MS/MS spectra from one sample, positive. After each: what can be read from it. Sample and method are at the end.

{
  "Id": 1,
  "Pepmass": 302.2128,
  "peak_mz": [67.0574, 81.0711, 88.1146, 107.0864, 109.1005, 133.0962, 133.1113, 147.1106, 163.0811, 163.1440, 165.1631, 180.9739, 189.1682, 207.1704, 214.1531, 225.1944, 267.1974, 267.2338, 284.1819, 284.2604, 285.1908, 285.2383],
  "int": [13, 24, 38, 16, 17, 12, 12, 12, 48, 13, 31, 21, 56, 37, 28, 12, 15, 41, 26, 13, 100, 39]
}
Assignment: Low-mass fragments fit 107.0864 C8H11+. Retention time: 46 s.

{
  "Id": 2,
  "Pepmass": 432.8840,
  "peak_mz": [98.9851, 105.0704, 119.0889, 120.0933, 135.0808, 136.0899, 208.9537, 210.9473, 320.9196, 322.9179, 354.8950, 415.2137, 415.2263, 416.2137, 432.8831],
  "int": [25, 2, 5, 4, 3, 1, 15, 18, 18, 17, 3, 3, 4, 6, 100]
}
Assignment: Reads as inorganic or metal-containing ion. Confidence 0.80. Retention time: 48 s.

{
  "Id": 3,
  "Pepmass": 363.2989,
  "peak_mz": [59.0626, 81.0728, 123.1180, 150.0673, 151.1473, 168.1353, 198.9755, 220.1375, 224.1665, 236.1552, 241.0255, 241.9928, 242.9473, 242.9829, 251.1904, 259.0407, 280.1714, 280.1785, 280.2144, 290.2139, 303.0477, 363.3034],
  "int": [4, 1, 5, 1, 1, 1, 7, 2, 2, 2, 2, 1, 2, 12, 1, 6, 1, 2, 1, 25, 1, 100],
  "ion": ["", "", "C9H15+", "", "", "", "", "", "", "", "", "", "", "", "", "", "", "", "", "C18H28NO2+", "", "precursor"]
}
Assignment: Best ion formula, uncertain: C22H39N2O2+. Confidence 0.64. Retention time: 49 s.
Chance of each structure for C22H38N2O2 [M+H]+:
CCC12CC3CC(O)(C1)CC(C(=O)NC1CC(C)(C)NC(C)(C)C1)(C3)C2 (in silico) 12%
something else 88%

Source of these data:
Source: Mus musculus
Enos background: +/+
Health: control
Material: sciatic nerve
Genotype: db/m
Title: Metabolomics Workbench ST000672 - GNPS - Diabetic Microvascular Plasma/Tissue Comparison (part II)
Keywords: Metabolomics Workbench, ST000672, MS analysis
